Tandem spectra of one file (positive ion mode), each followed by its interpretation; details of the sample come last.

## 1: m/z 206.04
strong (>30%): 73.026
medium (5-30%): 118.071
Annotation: Likely inorganic or metal-containing ion. A better scan would help confirm this. RT 18.6 min.

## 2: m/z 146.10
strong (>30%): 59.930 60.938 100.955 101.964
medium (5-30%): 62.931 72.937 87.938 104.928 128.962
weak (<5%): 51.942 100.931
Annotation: Likely inorganic or metal-containing ion. RT 18.6 min.

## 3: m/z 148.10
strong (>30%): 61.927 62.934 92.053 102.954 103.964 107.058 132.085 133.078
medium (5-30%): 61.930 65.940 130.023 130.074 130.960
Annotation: Likely inorganic or metal-containing ion. A better scan would help confirm this. RT 18.7 min.

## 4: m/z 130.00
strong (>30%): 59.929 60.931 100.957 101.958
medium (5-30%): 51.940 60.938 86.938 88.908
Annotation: Likely inorganic or metal-containing ion. RT 18.8 min.

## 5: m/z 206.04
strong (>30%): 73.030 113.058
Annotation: Likely inorganic or metal-containing ion. A better scan would help confirm this. RT 18.8 min.

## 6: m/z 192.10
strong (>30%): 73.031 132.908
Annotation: Likely inorganic or metal-containing ion. A better scan would help confirm this. RT 18.9 min.

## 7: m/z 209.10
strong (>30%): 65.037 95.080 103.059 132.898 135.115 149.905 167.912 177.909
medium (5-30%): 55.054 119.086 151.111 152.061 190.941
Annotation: Likely inorganic or metal-containing ion. A better scan would help confirm this. RT 18.9 min.

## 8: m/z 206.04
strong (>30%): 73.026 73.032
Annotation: Likely inorganic or metal-containing ion. A better scan would help confirm this. RT 18.9 min.

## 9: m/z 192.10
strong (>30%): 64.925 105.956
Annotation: Likely inorganic or metal-containing ion. A better scan would help confirm this. RT 18.9 min.

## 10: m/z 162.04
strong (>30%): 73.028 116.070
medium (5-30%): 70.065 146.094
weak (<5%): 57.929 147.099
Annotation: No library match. Formula: undetermined. RT 19.0 min.

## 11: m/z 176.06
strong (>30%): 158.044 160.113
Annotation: Likely inorganic or metal-containing ion. A better scan would help confirm this. RT 19.0 min.

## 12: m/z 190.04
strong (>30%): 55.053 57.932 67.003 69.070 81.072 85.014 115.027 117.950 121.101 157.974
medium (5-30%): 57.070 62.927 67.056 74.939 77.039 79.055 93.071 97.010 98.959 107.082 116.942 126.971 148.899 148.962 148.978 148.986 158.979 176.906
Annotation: Likely inorganic or metal-containing ion. A better scan would help confirm this. RT 19.1 min.

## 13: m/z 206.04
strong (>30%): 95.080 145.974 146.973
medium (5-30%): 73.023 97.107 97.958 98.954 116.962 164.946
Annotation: Likely inorganic or metal-containing ion. A better scan would help confirm this. RT 19.1 min.

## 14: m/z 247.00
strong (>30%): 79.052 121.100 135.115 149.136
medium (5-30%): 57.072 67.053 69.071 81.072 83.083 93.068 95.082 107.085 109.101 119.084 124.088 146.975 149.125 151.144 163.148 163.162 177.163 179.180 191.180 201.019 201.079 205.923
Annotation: Likely inorganic or metal-containing ion. A better scan would help confirm this. RT 19.1 min.

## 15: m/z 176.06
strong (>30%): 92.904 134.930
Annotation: Likely inorganic or metal-containing ion. A better scan would help confirm this. RT 19.2 min.

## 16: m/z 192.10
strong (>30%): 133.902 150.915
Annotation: Likely inorganic or metal-containing ion. A better scan would help confirm this. RT 19.2 min.

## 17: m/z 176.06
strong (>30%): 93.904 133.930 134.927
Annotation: Likely inorganic or metal-containing ion. A better scan would help confirm this. RT 19.2 min.

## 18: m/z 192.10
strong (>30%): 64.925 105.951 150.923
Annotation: Likely inorganic or metal-containing ion. A better scan would help confirm this. The spectrum may be mixed. RT 19.3 min.

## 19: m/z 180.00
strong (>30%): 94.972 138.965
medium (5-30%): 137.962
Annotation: Likely inorganic or metal-containing ion. A better scan would help confirm this. RT 19.3 min.

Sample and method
Source: Mus musculus
Acquired on: ABI Sciex 5600 TripleTOF
Preparation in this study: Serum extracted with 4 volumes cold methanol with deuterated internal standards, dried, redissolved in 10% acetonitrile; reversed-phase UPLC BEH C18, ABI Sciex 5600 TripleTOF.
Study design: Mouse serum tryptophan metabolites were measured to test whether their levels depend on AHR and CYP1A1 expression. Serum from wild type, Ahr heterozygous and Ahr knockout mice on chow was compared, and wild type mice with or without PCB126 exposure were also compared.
Genotype: wild type
Material: serum
Treatment: PCB126
Run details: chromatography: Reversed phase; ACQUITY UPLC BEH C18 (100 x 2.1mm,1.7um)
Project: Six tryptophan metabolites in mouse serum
